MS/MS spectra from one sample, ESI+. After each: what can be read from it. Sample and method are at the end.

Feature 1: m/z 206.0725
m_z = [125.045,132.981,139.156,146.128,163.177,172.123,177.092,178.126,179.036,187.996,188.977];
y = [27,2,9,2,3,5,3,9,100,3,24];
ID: Composition C12H13ClN+; not identified further. This scan alone may not settle the call. Much of the strong signal is not assigned to this ion. RT 343 s.

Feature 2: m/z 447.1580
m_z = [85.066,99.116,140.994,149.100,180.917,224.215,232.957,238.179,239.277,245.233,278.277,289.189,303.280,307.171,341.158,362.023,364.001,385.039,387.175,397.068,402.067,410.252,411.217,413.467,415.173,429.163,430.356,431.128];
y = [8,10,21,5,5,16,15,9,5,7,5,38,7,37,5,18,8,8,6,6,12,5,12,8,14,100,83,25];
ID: Tentative composition C22H25ClFN4O3+. RT 347 s.

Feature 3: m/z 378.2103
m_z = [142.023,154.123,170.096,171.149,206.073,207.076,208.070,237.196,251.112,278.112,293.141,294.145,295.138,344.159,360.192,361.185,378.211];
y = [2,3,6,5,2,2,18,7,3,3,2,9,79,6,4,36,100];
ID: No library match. Tentative formulas, best first: C16H29N5NaO4+ (score 0.11, explains 85%). Mass differences fit NH3 to 361.185. By mass alone: 171.149 C9H19N2O+, 170.096 C12H12N+. RT 352 s.

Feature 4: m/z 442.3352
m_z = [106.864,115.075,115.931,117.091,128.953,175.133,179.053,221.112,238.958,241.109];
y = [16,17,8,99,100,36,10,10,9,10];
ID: Tentative composition C21H48NO8+. Likely class: Organooxygen compounds. RT 365 s.

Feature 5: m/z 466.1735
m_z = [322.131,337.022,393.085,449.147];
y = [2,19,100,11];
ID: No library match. No confident formula. Mass differences fit NH3 to 449.147. RT 371 s.

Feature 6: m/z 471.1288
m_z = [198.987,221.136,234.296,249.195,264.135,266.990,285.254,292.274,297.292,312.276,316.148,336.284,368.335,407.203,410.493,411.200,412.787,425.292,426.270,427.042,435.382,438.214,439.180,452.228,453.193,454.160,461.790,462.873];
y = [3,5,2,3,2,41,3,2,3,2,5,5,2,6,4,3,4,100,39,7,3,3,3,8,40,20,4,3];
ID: Tentative composition C19H30NaO8P2+. Another ion of the same compound would help confirm this. RT 376 s.

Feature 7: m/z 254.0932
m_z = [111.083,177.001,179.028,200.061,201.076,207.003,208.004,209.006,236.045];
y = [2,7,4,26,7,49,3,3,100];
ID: Composition C13H17ClNO2+; not identified further. This scan alone may not settle the call. Much of the strong signal is not assigned to this ion. RT 380 s.

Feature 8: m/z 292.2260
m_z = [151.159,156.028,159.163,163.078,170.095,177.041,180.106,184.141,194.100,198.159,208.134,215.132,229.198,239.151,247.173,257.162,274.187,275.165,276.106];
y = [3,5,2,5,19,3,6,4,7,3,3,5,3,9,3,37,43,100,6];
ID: Tentative composition C18H30NO2+. Much of the strong signal is not assigned to this ion. RT 381 s.

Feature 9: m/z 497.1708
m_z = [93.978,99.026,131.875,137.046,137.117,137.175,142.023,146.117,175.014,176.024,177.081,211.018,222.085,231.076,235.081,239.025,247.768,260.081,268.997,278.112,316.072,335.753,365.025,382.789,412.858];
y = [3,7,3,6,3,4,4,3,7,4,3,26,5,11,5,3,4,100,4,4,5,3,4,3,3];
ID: Likely Ketamine, CNC1(c2ccccc2Cl)CCCCC1=O (C13H16ClNO, [2M+Na]+). Another ion of the same compound would help confirm this. RT 386 s.

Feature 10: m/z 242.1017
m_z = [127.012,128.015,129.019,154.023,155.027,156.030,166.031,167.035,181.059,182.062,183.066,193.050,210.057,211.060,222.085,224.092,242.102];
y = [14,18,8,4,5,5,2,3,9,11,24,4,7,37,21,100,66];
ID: Tentative composition C11H16NO5+. This scan alone may not settle the call. RT 388 s.

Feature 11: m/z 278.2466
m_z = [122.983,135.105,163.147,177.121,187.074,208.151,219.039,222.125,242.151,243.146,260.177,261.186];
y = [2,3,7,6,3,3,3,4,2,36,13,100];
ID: Tentative composition C18H32NO+. Another ion of the same compound would help confirm this. Much of the strong signal is not assigned to this ion. RT 397 s.

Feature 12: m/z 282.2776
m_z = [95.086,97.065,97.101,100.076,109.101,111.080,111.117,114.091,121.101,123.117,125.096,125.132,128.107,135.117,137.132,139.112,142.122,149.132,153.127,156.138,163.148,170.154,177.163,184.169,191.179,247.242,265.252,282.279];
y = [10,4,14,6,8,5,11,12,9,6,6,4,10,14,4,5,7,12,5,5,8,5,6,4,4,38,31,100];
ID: A weak lead: FA 18:1 amide, C18H35NO, [M+H]+. RT 401 s.

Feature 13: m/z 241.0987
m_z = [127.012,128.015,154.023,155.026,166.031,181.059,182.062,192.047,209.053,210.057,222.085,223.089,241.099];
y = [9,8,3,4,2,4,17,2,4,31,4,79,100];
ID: Reads as iron adduct ion (FeC10H21N2O+). This scan alone may not settle the call. RT 405 s.

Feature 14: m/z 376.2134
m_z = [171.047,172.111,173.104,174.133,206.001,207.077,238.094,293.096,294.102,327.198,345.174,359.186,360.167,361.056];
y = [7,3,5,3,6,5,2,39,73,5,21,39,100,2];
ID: Tentative composition C21H31ClN3O+. This scan alone may not settle the call. Much of the strong signal is not assigned to this ion. RT 407 s.

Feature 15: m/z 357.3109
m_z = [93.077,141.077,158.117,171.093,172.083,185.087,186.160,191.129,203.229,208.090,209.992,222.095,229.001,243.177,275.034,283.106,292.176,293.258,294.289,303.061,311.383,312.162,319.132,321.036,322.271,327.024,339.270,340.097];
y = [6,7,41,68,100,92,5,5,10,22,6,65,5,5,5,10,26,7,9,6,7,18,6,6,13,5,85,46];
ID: Tentative composition C20H41N2O3+. This scan alone may not settle the call. Much of the strong signal is not assigned to this ion. RT 408 s.

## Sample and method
Organism or sample type: Mus musculus
MS platform: LTQ Orbitrap Velos
Material: brain cortex
Method: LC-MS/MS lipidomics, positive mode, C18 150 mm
Strain: C57BL/6J
Time: 2 days
Extract: MPLEx chloroform/methanol, lipid phase
Treatment: wild-type West Nile virus
Data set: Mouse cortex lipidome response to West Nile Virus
